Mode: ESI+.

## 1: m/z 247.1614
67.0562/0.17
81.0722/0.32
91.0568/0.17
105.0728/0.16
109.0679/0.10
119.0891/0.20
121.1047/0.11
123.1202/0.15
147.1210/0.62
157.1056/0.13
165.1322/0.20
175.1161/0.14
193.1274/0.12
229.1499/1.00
Losses from the precursor: H2O to 229.1499. It comes off at 282 s.

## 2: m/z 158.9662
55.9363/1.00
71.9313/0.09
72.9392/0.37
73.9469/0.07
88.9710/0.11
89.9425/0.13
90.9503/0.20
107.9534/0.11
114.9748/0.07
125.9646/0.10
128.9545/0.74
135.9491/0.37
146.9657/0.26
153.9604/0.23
Likely inorganic or metal-containing ion. It comes off at 283 s.

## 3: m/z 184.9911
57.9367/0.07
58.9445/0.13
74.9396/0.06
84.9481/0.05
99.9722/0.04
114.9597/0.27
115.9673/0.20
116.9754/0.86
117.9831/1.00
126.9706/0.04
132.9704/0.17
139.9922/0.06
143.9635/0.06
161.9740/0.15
Likely inorganic or metal-containing ion. It comes off at 324 s.

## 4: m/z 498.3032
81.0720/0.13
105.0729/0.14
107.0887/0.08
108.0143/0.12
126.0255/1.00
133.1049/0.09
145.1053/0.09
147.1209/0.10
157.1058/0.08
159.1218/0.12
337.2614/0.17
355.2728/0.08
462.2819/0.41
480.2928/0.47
Losses from the precursor: H2O to 480.2928, 2 H2O to 462.2819. It comes off at 325 s.

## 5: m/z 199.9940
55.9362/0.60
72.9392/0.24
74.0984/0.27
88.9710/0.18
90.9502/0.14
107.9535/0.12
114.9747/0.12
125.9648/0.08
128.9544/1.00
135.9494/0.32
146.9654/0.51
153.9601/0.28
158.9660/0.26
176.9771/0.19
Likely inorganic or metal-containing ion. It comes off at 277 s.

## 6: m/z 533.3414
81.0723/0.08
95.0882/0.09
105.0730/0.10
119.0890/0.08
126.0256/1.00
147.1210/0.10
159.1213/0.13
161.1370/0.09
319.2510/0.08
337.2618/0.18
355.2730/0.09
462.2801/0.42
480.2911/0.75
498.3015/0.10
Formula candidates: C30H49N2O4S+, score 0.08. It comes off at 326 s.

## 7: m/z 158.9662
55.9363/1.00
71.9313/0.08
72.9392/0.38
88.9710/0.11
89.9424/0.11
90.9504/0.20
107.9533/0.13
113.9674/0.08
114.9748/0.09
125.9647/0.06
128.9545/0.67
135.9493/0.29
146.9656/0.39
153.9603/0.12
Likely inorganic or metal-containing ion. It comes off at 274 s.

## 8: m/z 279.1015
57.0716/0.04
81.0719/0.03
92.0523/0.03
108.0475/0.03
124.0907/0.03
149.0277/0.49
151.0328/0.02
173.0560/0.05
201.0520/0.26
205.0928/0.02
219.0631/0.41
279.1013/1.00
Best ion formula, uncertain: C10H19N2O5S+. This spectrum alone may not be enough to confirm it. It comes off at 318 s.

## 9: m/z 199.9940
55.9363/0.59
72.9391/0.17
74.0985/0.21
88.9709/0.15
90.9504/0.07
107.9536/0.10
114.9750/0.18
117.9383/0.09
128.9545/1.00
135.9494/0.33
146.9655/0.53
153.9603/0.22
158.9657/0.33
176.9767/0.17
Likely inorganic or metal-containing ion. It comes off at 267 s.

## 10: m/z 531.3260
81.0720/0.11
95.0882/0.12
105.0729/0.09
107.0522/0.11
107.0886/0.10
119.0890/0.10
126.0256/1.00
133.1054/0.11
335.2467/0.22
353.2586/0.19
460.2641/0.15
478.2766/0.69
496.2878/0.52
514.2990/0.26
Losses from the precursor: NH3 to 514.2990, H2O + NH3 to 496.2878. Formula candidates: C30H47N2O4S+, score 0.37. It comes off at 312 s.

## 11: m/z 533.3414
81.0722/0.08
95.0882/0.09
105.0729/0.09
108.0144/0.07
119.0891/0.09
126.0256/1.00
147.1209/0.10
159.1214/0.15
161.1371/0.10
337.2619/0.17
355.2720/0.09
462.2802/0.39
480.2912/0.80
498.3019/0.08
Formula candidates: C30H49N2O4S+, score 0.10. It comes off at 314 s.

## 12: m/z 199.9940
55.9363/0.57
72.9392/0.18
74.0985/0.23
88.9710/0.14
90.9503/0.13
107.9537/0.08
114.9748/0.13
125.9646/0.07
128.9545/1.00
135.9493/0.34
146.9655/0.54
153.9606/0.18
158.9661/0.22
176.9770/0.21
Likely inorganic or metal-containing ion. It comes off at 271 s.

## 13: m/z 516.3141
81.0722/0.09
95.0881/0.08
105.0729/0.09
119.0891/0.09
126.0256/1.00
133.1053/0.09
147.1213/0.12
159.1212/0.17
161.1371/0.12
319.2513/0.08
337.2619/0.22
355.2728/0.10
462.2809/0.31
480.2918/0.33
Losses from the precursor: 2 H2O to 480.2918, 3 H2O to 462.2809. It comes off at 320 s.

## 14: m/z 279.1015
57.0716/0.04
124.0902/0.04
149.0276/0.74 C5H9O3S+
173.0555/0.05 C6H9N2O4+
201.0520/0.31
204.0488/0.04
219.0632/0.42
279.1010/1.00 C10H19N2O5S+ precursor
[M+H]+ of C10H18N2O5S; a weak lead is gamma-Glutamylmethionine, CSCCC(NC(=O)CCC(N)C(=O)O)C(=O)O or something close to it. This spectrum alone may not be enough to confirm it. It comes off at 274 s.
Chance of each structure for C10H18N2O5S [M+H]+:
  0.31 gamma-Glutamylmethionine, CSCCC(NC(=O)CCC(N)C(=O)O)C(=O)O
  0.69 none of these

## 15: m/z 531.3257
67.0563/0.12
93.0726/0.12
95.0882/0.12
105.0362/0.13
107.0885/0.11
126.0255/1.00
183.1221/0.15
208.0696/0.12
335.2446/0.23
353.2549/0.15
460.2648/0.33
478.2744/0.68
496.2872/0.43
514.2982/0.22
Losses from the precursor: NH3 to 514.2982, H2O + NH3 to 496.2872. It comes off at 324 s.

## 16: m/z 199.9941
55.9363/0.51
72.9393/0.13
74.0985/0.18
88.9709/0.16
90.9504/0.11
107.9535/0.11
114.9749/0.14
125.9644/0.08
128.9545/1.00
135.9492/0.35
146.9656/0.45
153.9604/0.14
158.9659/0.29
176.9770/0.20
Likely inorganic or metal-containing ion. It comes off at 274 s.

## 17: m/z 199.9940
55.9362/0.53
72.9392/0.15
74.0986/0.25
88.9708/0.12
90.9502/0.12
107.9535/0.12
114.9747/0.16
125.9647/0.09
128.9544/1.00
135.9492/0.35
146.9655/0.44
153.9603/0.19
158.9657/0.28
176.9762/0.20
Likely inorganic or metal-containing ion. It comes off at 281 s.

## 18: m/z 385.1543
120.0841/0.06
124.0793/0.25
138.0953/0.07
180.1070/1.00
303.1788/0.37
Formula candidates: C15H31O7P2+, score 0.09. It comes off at 275 s.

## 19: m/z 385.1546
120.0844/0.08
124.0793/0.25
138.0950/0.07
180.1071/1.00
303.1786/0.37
Formula candidates: C15H31O7P2+, score 0.11. It comes off at 283 s.

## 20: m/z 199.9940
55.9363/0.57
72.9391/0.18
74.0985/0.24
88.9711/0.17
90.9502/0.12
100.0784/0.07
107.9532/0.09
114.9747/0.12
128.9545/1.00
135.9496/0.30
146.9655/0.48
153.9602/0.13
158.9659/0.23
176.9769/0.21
Likely inorganic or metal-containing ion. It comes off at 293 s.

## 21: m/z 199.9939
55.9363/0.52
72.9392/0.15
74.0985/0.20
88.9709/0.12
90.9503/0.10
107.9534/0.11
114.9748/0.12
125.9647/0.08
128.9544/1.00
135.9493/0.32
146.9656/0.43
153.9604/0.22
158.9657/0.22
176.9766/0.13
Likely inorganic or metal-containing ion. It comes off at 289 s.

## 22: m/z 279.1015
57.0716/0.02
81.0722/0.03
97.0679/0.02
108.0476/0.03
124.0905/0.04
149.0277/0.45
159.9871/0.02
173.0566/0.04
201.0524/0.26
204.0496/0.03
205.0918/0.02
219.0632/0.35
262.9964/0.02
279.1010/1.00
Best ion formula, uncertain: C10H19N2O5S+. This spectrum alone may not be enough to confirm it. It comes off at 313 s.

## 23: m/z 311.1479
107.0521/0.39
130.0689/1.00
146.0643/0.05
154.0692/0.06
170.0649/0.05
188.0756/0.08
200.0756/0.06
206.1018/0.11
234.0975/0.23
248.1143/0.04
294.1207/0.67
Best ion formula, uncertain: C14H24NaO6+. This ion alone may not settle the call. Much of the strong signal is not assigned to this ion. It comes off at 271 s.

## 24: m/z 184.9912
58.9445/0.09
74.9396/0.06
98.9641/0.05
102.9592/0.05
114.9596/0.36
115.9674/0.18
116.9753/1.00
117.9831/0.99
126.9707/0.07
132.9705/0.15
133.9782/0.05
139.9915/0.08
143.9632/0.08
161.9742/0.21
Likely inorganic or metal-containing ion. It comes off at 319 s.

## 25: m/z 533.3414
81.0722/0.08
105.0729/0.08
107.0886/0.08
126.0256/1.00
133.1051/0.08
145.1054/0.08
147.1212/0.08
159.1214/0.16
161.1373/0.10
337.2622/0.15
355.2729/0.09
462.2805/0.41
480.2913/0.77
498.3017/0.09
Formula candidates: C30H49N2O4S+, score 0.08. It comes off at 310 s.

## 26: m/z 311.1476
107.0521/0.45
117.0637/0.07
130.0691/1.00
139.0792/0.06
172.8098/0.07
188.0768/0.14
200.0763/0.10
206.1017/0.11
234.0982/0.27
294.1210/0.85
The ion is C14H24NaO6+. This ion alone may not settle the call. Much of the strong signal is not assigned to this ion. It comes off at 274 s.

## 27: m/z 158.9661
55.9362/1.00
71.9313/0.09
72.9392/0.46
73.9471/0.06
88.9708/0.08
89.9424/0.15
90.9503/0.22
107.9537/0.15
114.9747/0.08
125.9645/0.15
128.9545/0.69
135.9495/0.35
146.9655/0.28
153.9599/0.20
Likely inorganic or metal-containing ion. It comes off at 269 s.

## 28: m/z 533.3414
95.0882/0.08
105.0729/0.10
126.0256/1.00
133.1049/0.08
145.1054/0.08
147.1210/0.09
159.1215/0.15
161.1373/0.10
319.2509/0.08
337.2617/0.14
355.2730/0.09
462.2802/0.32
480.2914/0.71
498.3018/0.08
Formula candidates: C30H49N2O4S+, score 0.09. It comes off at 303 s.

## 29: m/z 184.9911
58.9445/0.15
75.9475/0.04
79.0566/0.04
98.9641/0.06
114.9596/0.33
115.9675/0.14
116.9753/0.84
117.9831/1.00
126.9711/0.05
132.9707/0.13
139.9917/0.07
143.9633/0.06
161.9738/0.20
Likely inorganic or metal-containing ion. It comes off at 315 s.

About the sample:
Organism or sample type: Mus musculus
Acquired on: Q Exactive
Data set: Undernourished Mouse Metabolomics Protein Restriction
